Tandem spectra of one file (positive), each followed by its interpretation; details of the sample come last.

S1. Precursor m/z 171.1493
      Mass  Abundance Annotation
   55.0547      0.120 C4H7+ (C5H12N2O lost)
   72.0446      0.618 C3H6NO+ (C6H13N lost)
   72.0810      0.269 C4H10N+ (C5H9NO lost)
   72.9374      0.059
   76.0262      0.052
   83.0856      0.128 C6H11+ (C3H8N2O lost)
   84.0809      0.056 C5H10N+ (C4H9NO lost)
   86.0965      0.304 C5H12N+ (C4H7NO lost)
   89.0709      0.674 C3H9N2O+ (C6H10 lost)
   89.9400      0.107
  107.9505      0.254
  115.9834      0.060
  125.9612      0.299
  126.0919      0.057 C7H12NO+ (C2H7N lost)
  128.8249      0.064
  130.9667      0.331
  148.9772      1.000
  171.1490      0.739 precursor
Annotation: Ion formula probably C9H19N2O+. Estimated probability 0.86. It comes off at 0.6 min.

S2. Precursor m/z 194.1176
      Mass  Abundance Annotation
   56.9652      0.014
   58.0655      0.187 C3H8N+ (C8H8O2 lost)
   63.0849      0.016
   68.9386      0.016
  107.0492      0.035 C7H7O+ (C4H9NO lost)
  135.0440      0.661 C8H7O2+ (C3H9N lost)
  136.0460      0.029
  148.1124      0.020
  188.9236      0.033
  194.1175      1.000 precursor
Annotation: [M]+ of C11H16NO2; best candidate, uncertain: (4-carboxyphenyl)methyl-trimethylazanium, C[N+](C)(C)Cc1ccc(C(=O)O)cc1. Estimated probability 0.57. It comes off at 0.7 min.
Possible structures for C11H16NO2 [M]+ (probability): (4-carboxyphenyl)methyl-trimethylazanium, C[N+](C)(C)Cc1ccc(C(=O)O)cc1: 0.57; (3-carboxyphenyl)methyl-trimethylazanium, C[N+](C)(C)Cc1cccc(C(=O)O)c1: 0.06; not listed: 0.37

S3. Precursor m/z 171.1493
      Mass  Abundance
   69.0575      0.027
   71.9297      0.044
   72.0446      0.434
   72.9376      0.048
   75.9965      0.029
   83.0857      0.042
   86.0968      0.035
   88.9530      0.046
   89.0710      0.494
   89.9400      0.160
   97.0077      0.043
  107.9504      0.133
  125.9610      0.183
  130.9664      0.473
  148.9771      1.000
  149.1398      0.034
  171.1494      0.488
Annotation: Ion formula probably C9H19N2O+. Much of the strong signal is not assigned to this ion. It comes off at 1.1 min.

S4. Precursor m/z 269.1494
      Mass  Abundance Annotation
   69.0450      0.267  C3H5N2+
   83.0492      0.037 C5H7O+ (C8H14N2O3 lost)
  101.0600      0.096 C5H9O2+ (C8H12N2O2 lost)
  169.0975      0.326 C8H13N2O2+ (C5H8O2 lost)
  189.1031      0.043 C11H13N2O+ (C2H8O3 lost)
  212.7520      0.038
  269.1496      1.000 precursor
Annotation: Ion formula probably C13H21N2O4+. Estimated probability 0.69. It comes off at 0.6 min.
Possible structures for C13H21N2O4 [M]+ (probability): O=C(O)CCCCn1cc[n+](CCCCC(=O)O)c1 (in silico): 0.17; not listed: 0.83

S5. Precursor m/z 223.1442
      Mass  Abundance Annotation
   55.0548      0.190 C4H7+ (C8H12N2O2 lost)
   77.9353      0.025
   83.0497      0.059 C5H7O+ (C7H12N2O lost)
  101.0598      0.385 C5H9O2+ (C7H10N2 lost)
  123.0916      0.655 C7H11N2+ (C5H8O2 lost)
  178.0869      0.027 C10H12NO2+ (C2H7N lost)
  217.9397      0.029
  223.1440      1.000 precursor
Annotation: Ion formula probably C12H19N2O2+. Estimated probability 0.84. It comes off at 0.5 min.

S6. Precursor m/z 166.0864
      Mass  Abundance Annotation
   84.9598      0.428
  102.9703      0.035
  120.0807      1.000 C8H10N+ phenylalanine immonium
  121.0844      0.034
  125.9643      0.027
  138.0914      0.063 C8H12NO+ (CO lost)
  142.9668      0.281
  166.0862      0.123 precursor
Annotation: Likely Phenylalanine, NC(Cc1ccccc1)C(=O)O (C9H11NO2, [M+H]+). Likely class: Carboxylic acids and derivatives. Estimated probability 0.86. It comes off at 0.6 min.
Possible structures for C9H11NO2 [M+H]+ (probability): Phenylalanine, NC(Cc1ccccc1)C(=O)O: 0.86; not listed: 0.14

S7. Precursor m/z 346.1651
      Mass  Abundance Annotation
  186.0916      0.100 C12H12NO+ (C7H12O4 lost)
  222.8372      0.076
  246.1118      0.089 C14H16NO3+ (C5H8O2 lost)
  285.1355      0.339 C17H19NO3+•
  302.1003      0.077
  346.1651      1.000 precursor
Annotation: Ion formula probably C19H24NO5+. A better scan would help confirm this. Estimated probability 0.70. It comes off at 0.9 min.
Possible structures for C19H23NO5 [M+H]+ (probability): Tretoquinol, COc1cc(CC2NCCc3cc(O)c(O)cc32)cc(OC)c1OC: 0.12; not listed: 0.88

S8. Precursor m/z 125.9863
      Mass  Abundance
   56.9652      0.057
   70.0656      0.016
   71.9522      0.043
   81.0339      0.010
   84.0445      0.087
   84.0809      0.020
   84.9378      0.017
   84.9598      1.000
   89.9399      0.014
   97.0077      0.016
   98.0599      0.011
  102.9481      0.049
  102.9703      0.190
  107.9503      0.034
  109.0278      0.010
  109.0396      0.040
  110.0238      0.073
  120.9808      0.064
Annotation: Reads as calcium adduct ion (CaC3H4NO2+). Estimated probability 0.65. It comes off at 0.5 min.

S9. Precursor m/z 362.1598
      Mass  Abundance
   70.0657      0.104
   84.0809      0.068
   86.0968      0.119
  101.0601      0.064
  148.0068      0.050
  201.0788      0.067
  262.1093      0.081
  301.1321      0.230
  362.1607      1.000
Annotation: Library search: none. No formula scored well. By mass alone: 101.0601 C5H9O2+, 86.0968 C5H12N+, 84.0809 C5H10N+, 70.0657 C4H8N+. It comes off at 0.5 min.

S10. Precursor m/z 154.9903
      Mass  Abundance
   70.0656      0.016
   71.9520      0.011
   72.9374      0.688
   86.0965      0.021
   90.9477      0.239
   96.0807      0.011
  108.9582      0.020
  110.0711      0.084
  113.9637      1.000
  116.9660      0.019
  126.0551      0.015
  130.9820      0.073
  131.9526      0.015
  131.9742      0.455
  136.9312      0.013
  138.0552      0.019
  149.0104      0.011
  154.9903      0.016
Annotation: Likely inorganic or metal-containing ion. Estimated probability 0.80. It comes off at 0.5 min.

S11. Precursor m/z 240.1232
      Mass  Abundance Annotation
   55.0546      0.074 C4H7+ (C8H11NO4 lost)
  101.0599      0.248 C5H9O2+ (C7H9NO2 lost)
  140.0706      0.723 C7H10NO2+ (C5H8O2 lost)
  240.1225      1.000 precursor
Annotation: Ion formula probably C12H18NO4+. Estimated probability 0.58. It comes off at 1.2 min.

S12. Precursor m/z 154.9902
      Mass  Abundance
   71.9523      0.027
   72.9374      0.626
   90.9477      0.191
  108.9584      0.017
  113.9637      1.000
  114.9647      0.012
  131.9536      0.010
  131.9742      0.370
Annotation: Likely inorganic or metal-containing ion. Estimated probability 0.80. It comes off at 1.2 min.

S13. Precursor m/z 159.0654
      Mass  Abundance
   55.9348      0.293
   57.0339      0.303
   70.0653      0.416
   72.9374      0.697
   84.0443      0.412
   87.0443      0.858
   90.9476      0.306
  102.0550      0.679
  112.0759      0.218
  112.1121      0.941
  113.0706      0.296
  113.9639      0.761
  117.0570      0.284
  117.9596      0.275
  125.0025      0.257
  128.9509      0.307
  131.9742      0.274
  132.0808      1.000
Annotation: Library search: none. No formula scored well. By mass alone: 113.0706 C5H9N2O+, 102.0550 C4H8NO2+, 87.0443 C4H7O2+, 84.0443 C4H6NO+, 57.0339 C3H5O+. It comes off at 0.6 min.

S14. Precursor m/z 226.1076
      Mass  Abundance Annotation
   55.0548      0.185 C4H7+ (C7H9NO4 lost)
   83.0491      0.042 C5H7O+ (C6H9NO3 lost)
   86.0601      0.024
   97.8542      0.020
  101.0596      0.257 C5H9O2+ (C6H7NO2 lost)
  114.0555      0.030 C5H8NO2+ (C6H8O2 lost)
  126.0549      0.595 C6H8NO2+ (C5H8O2 lost)
  129.0661      0.030
  157.0611      0.298
  226.1073      1.000 precursor
Annotation: Ion formula probably C11H16NO4+. Estimated probability 0.63. It comes off at 1.1 min.
Possible structures for C11H15NO4 [M+H]+ (probability): 5-(3-hydroxy-2-methyl-4-oxo-1-pyridinyl)pentanoic acid, Cc1c(O)c(=O)ccn1CCCCC(=O)O: 0.35; not listed: 0.65

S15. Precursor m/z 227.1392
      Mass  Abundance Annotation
   55.0548      0.047 C4H7+ (C7H12N2O3 lost)
   70.0654      0.187 C4H8N+ (C7H11NO3 lost)
   84.0807      0.048 C5H10N+ (C6H9NO3 lost)
   86.0601      0.048 C4H8NO+ (C7H11NO2 lost)
   97.0283      0.225 C5H5O2+ (C6H14N2O lost)
  101.0597      0.174 C5H9O2+ (C6H10N2O lost)
  114.0552      0.044 C5H8NO2+ (C6H11NO lost)
  116.0707      0.053 C5H10NO2+ (C6H9NO lost)
  126.0552      0.243 C6H8NO2+ (C5H11NO lost)
  129.0656      0.049 C5H9N2O2+ (C6H10O lost)
  157.0608      1.000 C6H9N2O3+ (C5H10 lost)
  158.0641      0.039
  180.0654      0.039
  182.0802      0.040 C9H12NO3+ (C2H7N lost)
  209.0930      0.048
  209.1280      0.071 C11H17N2O2+ (H2O lost)
  210.0758      0.043
  227.1387      0.352 precursor
Annotation: Likely pentobarbital, CCCC(C)C1(CC)C(=O)NC(=O)NC1=O (C11H18N2O3, [M+H]+). Estimated probability 0.86. It comes off at 0.5 min.
Possible structures for C11H18N2O3 [M+H]+ (probability): pentobarbital, CCCC(C)C1(CC)C(=O)NC(=O)NC1=O: 0.86; not listed: 0.14

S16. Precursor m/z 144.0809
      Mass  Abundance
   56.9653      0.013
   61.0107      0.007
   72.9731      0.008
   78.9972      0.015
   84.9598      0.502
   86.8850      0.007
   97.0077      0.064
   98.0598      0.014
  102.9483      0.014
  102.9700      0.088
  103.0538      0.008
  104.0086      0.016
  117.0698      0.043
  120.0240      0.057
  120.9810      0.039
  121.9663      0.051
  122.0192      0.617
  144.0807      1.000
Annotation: Likely inorganic or metal-containing ion. A better scan would help confirm this. Estimated probability 0.78. It comes off at 1.2 min.

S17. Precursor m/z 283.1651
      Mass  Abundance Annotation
   55.0547      0.026    C4H7+
   60.8905      0.018
   83.0495      0.023   C5H7O+
   83.0605      0.175  C4H7N2+
  101.0603      0.039 C5H9O2+ (C9H14N2O2 lost)
  183.1129      0.251 C9H15N2O2+ (C5H8O2 lost)
  216.2348      0.023
  283.1649      1.000 precursor
Annotation: Ion formula probably C14H23N2O4+. Estimated probability 0.62. It comes off at 1.0 min.
Possible structures for C14H23N2O4 [M]+ (probability): Cc1n(CCCCC(=O)O)cc[n+]1CCCCC(=O)O (in silico): 0.16; not listed: 0.84

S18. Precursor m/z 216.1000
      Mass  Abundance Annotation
   96.0445      0.303 C5H6NO+ (C6H9NaO lost)
  120.0189      0.044
  121.0648      1.000 C8H9O+ (C3H6NNaO lost)
  122.0681      0.056
  157.0268      0.169 C8H6NaO2+ (C3H9N lost)
  198.1116      0.087
  216.1021      0.189
Annotation: Ion formula probably C11H15NNaO2+. Another ion of the same compound would help confirm this. Estimated probability 0.89. It comes off at 0.7 min.

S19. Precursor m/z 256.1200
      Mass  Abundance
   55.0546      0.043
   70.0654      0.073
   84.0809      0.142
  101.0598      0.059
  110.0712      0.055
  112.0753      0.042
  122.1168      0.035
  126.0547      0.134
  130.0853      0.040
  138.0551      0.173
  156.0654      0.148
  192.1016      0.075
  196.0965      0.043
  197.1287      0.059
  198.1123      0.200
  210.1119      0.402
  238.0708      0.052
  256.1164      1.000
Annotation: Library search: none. No formula scored well. By mass alone: 138.0551 C7H8NO2+, 110.0712 C5H8N3+, 101.0598 C5H9O2+, 84.0809 C5H10N+, 70.0654 C4H8N+, 55.0546 C4H7+. It comes off at 0.5 min.

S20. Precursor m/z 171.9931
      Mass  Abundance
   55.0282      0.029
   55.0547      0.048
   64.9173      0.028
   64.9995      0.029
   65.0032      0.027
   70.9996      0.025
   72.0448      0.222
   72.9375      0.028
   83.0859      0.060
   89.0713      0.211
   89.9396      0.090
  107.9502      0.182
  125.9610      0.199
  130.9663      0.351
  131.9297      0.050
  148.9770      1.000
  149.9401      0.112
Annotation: Likely inorganic or metal-containing ion. Estimated probability 0.80. It comes off at 1.4 min.

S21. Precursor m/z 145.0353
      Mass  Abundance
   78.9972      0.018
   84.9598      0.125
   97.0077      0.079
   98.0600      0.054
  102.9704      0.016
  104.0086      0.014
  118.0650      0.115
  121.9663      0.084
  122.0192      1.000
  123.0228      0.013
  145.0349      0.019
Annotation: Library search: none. No formula scored well. It comes off at 1.0 min.

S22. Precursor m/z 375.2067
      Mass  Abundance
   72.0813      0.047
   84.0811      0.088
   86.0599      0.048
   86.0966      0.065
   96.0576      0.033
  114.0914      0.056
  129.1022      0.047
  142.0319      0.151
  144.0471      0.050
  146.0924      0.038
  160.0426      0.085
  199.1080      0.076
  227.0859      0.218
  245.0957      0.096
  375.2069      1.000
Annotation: Ion formula probably C15H28N5O6+. What was isolated is the M+1 isotope of that ion. Estimated probability 0.62. It comes off at 0.5 min.

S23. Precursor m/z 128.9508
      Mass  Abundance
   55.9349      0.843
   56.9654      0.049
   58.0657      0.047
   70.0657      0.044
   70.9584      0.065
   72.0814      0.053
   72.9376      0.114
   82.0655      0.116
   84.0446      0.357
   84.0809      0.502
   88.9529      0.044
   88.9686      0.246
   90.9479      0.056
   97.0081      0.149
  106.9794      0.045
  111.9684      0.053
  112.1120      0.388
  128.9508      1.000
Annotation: Likely inorganic or metal-containing ion. Estimated probability 0.80. It comes off at 0.5 min.

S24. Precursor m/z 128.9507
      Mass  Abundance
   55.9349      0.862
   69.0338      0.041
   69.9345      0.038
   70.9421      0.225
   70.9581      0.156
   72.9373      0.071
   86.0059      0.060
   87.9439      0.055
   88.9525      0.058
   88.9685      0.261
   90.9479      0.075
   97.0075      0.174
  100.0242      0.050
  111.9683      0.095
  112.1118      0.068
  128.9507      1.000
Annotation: Likely inorganic or metal-containing ion. Estimated probability 0.80. It comes off at 1.1 min.

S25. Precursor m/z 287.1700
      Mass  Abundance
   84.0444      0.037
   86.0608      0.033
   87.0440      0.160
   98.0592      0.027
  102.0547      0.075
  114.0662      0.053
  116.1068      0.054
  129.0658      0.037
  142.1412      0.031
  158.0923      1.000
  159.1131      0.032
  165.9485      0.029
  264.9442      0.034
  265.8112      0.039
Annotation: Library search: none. No formula scored well. By mass alone: 158.0923 C6H12N3O2+, 116.1068 C6H14NO+, 114.0662 C4H8N3O+, 102.0547 C4H8NO2+, 87.0440 C4H7O2+. It comes off at 0.6 min.

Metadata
Species: Rattus
MS platform: Q Exactive
Preparation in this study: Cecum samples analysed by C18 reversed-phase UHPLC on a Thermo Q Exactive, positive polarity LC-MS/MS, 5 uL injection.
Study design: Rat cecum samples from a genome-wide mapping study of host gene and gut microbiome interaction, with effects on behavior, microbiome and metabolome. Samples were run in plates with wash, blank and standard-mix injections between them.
Material: cecum
Method: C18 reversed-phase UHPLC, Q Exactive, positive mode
Title: SEED - Rat Cecum
Accession: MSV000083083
